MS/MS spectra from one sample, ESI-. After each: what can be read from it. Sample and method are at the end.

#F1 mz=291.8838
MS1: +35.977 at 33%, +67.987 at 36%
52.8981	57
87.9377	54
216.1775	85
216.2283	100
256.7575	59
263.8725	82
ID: Reads as inorganic or metal-containing ion. Retention 0.8 min. Energy setting: 40.

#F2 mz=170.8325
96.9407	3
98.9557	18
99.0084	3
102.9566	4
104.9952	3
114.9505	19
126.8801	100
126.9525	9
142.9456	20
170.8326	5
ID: Reads as inorganic or metal-containing ion. The spectrum may be mixed. Retention 0.9 min. Energy setting: 40.

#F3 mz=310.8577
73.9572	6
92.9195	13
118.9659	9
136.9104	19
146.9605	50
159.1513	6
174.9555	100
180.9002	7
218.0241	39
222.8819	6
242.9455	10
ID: Reads as inorganic or metal-containing ion. The spectrum may be mixed. Retention 0.8 min. Energy setting: 40.

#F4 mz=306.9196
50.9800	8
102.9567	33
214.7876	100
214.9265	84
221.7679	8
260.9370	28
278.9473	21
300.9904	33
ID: Reads as inorganic or metal-containing ion. The spectrum may be mixed. Retention 0.8 min. Energy setting: 40.

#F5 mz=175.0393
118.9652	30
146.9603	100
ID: Ion formula probably C10H7O3-. This ion alone may not settle the call. Much of the strong signal is not assigned to this ion. The spectrum may be mixed. Retention 0.8 min. Energy setting: 40.

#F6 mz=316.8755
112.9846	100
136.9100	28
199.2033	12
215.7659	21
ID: Reads as inorganic or metal-containing ion. The spectrum may be mixed. Retention 0.8 min. Energy setting: 40.

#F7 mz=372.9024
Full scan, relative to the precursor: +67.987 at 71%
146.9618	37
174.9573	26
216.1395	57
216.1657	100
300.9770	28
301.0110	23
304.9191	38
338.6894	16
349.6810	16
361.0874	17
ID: Reads as inorganic or metal-containing ion. A better scan would help confirm this. Retention 0.8 min. Energy setting: 40.

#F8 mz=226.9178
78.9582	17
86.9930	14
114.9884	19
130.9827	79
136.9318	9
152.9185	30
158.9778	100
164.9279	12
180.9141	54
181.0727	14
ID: Reads as inorganic or metal-containing ion. The spectrum may be mixed. Retention 0.8 min. Energy setting: 40.

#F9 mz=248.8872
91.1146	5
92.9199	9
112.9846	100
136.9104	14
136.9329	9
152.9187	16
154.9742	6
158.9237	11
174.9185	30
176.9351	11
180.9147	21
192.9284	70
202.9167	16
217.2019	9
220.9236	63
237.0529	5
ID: Reads as inorganic or metal-containing ion. The spectrum may be mixed. Retention 0.8 min. Energy setting: 40.

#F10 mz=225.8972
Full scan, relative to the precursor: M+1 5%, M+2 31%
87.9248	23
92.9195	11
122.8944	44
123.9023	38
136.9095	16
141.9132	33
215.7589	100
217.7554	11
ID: Reads as inorganic or metal-containing ion. Retention 0.8 min. Energy setting: 40.

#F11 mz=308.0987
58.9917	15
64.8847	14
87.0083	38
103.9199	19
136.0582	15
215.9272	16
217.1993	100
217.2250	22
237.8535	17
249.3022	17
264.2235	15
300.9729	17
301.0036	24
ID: Ion formula probably C11H18NO9-. A better scan would help confirm this. Much of the strong signal is not assigned to this ion. The spectrum may be mixed. Retention 0.8 min. Energy setting: 40.

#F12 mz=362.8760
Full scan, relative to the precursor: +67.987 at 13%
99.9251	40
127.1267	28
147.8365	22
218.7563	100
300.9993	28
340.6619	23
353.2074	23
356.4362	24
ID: Reads as inorganic or metal-containing ion. A better scan would help confirm this. Retention 0.9 min. Energy setting: 40.

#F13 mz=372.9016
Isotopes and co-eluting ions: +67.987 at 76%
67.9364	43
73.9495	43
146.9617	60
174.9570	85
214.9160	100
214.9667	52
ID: Reads as inorganic or metal-containing ion. Retention 0.8 min. Energy setting: 40.

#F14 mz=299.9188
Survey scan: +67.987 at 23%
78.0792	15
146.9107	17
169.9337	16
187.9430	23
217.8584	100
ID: Reads as inorganic or metal-containing ion. Retention 0.8 min. Energy setting: 40.

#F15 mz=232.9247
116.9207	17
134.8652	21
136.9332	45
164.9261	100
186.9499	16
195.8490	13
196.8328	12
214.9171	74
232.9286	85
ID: Reads as inorganic or metal-containing ion. The spectrum may be mixed. Retention 0.8 min. Energy setting: 40.

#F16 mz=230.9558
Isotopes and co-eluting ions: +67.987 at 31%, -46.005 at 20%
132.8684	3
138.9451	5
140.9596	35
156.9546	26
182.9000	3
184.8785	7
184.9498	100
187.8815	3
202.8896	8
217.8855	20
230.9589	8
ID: Reads as inorganic or metal-containing ion. Retention 0.8 min. Energy setting: 40.

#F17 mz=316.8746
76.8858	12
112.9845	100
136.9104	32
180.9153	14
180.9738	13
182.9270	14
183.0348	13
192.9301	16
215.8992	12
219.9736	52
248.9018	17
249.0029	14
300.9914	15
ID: Reads as inorganic or metal-containing ion. The spectrum may be mixed. Retention 0.8 min. Energy setting: 40.

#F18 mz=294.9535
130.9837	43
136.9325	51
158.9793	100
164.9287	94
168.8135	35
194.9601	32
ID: Reads as inorganic or metal-containing ion. The spectrum may be mixed. Retention 0.8 min. Energy setting: 40.

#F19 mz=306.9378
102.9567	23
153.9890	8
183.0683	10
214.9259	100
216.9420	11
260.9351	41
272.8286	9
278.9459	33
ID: Reads as inorganic or metal-containing ion. The spectrum may be mixed. Retention 0.8 min. Energy setting: 40.

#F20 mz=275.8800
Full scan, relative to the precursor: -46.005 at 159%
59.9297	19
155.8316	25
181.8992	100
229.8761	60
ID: Reads as inorganic or metal-containing ion. Retention 0.8 min. Energy setting: 40.

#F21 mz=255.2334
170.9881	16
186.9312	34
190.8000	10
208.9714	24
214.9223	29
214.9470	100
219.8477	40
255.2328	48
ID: Ion formula probably C16H31O2-. Much of the strong signal is not assigned to this ion. The spectrum may be mixed. Retention 0.8 min. Energy setting: 40.

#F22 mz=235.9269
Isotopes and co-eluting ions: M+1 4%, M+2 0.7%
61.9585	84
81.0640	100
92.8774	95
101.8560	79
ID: Reads as inorganic or metal-containing ion. Retention 0.8 min. Energy setting: 40.

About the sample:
Organism: Triticum aestivum
Acquired on: Thermo Q Exactive HF-X Orbitrap
Material: grain
Extract: 80% methanol
Method: negative polarity, C18
Strain: Zhengmai 7698
Sample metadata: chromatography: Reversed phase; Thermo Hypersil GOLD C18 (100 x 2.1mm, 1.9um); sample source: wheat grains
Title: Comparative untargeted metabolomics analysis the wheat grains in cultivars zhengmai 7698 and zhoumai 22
